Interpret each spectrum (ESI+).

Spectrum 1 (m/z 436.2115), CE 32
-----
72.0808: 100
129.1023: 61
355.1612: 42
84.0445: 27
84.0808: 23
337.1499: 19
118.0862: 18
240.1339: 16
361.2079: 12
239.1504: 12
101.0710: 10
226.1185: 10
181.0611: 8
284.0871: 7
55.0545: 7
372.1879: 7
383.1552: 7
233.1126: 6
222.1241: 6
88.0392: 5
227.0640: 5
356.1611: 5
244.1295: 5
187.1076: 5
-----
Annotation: By mass alone: 129.1023 C6H13N2O+, 118.0862 C5H12NO2+, 101.0710 C4H9N2O+, 88.0392 C3H6NO2+, 84.0808 C5H10N+, 84.0445 C4H6NO+, 72.0808 C4H10N+, 55.0545 C4H7+. Often a marker: 84.0808 (lysine or pipecolate immonium), 84.0445 (glutamate or glutamine fragment); isomers are possible. No formula scored well. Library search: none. RT 281 s.

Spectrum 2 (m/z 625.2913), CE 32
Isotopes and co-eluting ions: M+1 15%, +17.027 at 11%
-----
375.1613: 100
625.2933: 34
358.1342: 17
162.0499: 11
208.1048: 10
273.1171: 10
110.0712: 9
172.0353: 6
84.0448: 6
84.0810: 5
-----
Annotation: By mass alone: 110.0712 C5H8N3+, 84.0448 C4H6NO+. No formula scored well. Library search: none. RT 274 s.

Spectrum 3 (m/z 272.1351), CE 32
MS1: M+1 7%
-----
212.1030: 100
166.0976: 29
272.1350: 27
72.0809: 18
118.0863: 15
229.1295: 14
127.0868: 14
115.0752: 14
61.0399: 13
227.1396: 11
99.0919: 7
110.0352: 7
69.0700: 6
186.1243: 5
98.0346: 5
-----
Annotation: Likely formula C10H17N5O4 ([M+H]+, ion C10H18N5O4+). Estimated probability 0.83. RT 273 s.
Assigned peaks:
69.0700: C5H9+
72.0809: C4H10N+
98.0346: C3H4N3O+ (C7H14N2O3 lost)
99.0919: C5H11N2+ (C5H7N3O4 lost)
110.0352: C4H4N3O+ (C6H14N2O3 lost)
115.0752: C6H11O2+ (C4H7N5O2 lost)
118.0863: C5H12NO2+ (C5H6N4O2 lost)
127.0868: C6H11N2O+ (C4H7N3O3 lost)
166.0976: C8H12N3O+ (C2H6N2O3 lost)
186.1243: C8H16N3O2+ (C2H2N2O2 lost)
212.1030: C9H14N3O3+ (CH4N2O lost)
229.1295: C9H17N4O3+ (HNCO lost)
272.1350: C10H18N5O4+ (precursor)

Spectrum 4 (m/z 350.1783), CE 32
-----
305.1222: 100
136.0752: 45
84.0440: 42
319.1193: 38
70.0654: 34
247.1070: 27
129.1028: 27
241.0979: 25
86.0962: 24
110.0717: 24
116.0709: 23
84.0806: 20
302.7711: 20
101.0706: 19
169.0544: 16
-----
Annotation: By mass alone: 129.1028 C6H13N2O+, 116.0709 C5H10NO2+, 110.0717 C5H8N3+, 101.0706 C4H9N2O+, 86.0962 C5H12N+, 84.0806 C5H10N+, 84.0440 C4H6NO+, 70.0654 C4H8N+. Often a marker: 110.0717 (histidine immonium), 86.0962 (leucine or isoleucine immonium), 84.0806 (lysine or pipecolate immonium); isomers are possible. No formula scored well. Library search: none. The spectrum may be mixed. RT 275 s.

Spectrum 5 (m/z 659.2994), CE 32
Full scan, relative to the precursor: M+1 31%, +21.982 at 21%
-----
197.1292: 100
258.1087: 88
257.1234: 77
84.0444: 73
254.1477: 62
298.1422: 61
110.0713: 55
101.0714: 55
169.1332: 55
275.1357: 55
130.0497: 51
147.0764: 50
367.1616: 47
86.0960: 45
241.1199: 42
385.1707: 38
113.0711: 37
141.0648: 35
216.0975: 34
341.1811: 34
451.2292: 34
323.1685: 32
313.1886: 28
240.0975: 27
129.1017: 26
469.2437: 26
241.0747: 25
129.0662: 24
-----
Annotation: By mass alone: 147.0764 C5H11N2O3+, 130.0497 C5H8NO3+, 129.0662 C5H9N2O2+, 113.0711 C5H9N2O+, 110.0713 C5H8N3+, 101.0714 C4H9N2O+, 86.0960 C5H12N+, 84.0444 C4H6NO+. Often a marker: 110.0713 (histidine immonium), 86.0960 (leucine or isoleucine immonium), 84.0444 (glutamate or glutamine fragment); isomers are possible. No formula scored well. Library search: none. RT 276 s.

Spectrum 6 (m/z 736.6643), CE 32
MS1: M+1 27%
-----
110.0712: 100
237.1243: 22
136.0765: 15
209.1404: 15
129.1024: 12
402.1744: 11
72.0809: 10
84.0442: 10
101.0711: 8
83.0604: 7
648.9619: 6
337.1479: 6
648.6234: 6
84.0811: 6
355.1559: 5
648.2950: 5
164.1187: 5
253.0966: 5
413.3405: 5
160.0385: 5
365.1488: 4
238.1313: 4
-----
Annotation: By mass alone: 164.1187 C9H14N3+, 129.1024 C6H13N2O+, 110.0712 C5H8N3+, 101.0711 C4H9N2O+, 84.0811 C5H10N+, 84.0442 C4H6NO+, 83.0604 C4H7N2+, 72.0809 C4H10N+. Often a marker: 110.0712 (histidine immonium); isomers are possible. No formula scored well. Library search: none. RT 282 s.

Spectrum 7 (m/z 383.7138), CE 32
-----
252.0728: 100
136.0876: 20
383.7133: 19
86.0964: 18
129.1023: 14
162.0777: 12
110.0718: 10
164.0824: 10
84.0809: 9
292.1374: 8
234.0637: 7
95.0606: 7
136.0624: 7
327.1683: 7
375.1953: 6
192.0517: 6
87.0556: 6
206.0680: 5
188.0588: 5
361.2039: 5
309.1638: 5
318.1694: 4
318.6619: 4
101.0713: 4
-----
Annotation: By mass alone: 162.0777 C7H8N5+, 129.1023 C6H13N2O+, 95.0606 C5H7N2+, 87.0556 C3H7N2O+, 86.0964 C5H12N+, 84.0809 C5H10N+. Often a marker: 86.0964 (leucine or isoleucine immonium); isomers are possible. No formula scored well. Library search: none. The spectrum may be mixed. RT 274 s.

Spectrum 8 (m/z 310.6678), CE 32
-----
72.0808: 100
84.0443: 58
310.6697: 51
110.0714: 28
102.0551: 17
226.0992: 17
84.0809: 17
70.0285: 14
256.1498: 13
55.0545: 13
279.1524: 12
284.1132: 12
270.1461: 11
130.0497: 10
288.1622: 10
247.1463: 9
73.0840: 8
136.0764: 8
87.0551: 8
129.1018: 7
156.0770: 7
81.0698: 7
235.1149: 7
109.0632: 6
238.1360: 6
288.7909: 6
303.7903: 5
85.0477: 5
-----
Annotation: By mass alone: 110.0714 C5H8N3+, 102.0551 C4H8NO2+, 87.0551 C3H7N2O+, 84.0809 C5H10N+, 84.0443 C4H6NO+, 81.0698 C6H9+, 72.0808 C4H10N+, 70.0285 C3H4NO+, 55.0545 C4H7+. Often a marker: 110.0714 (histidine immonium), 84.0809 (lysine or pipecolate immonium), 84.0443 (glutamate or glutamine fragment); isomers are possible. No formula scored well. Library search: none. The spectrum may be mixed. RT 283 s.

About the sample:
Organism or sample type: Homo sapiens
MS platform: Thermo Q Exactive HF-X Orbitrap
Run details: clinical group: normal semen quality; material: seminal plasma; birth outcome: Live birth; seminal quality: NSQ; chromatography: Reversed phase; Acquity UPLC HSS T3 C18 (100 x 2.1mm, 1.8um)
Project: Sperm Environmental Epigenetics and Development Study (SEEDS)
